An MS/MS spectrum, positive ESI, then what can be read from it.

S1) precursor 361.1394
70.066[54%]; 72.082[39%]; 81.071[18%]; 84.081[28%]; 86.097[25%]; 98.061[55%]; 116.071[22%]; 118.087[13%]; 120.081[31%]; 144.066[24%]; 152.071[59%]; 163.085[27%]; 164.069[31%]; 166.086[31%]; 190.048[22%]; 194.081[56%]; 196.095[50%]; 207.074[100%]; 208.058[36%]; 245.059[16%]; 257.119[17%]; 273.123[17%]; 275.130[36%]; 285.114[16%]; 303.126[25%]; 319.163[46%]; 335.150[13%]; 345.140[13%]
Best ion formula, uncertain: C18H21N2O6+. This spectrum alone may not be enough to confirm it. Confidence 0.72. Elutes at 8.6 min.
Peak formulas, by exact mass: 273.123 = C15H17N2O3+ (C3H4O3 lost) | 245.059 = C17H9O2+ (CH12N2O4 lost) | 194.081 = C10H12NO3+ (C8H9NO3 lost) | 166.086 = C9H12NO2+ (C9H9NO4 lost) | 152.071 = C8H10NO2+ | 144.066 = C6H10NO3+ | 120.081 = C8H10N+ | 118.087 = C5H12NO2+ | 116.071 = C5H10NO2+ | 98.061 = C5H8NO+ | 86.097 = C5H12N+ | 84.081 = C5H10N+ | 81.071 = C6H9+ | 72.082 = C4H10N+ | 70.066 = C4H8N+

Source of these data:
Organism or sample type: Streptomyces clavuligerus
Mass spectrometer: Q Exactive
Study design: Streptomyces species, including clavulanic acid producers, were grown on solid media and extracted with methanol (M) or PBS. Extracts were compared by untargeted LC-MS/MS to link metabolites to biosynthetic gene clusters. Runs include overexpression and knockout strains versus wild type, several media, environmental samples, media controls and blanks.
Extract: methanol
Genotype: nocE overexpression
Dataset: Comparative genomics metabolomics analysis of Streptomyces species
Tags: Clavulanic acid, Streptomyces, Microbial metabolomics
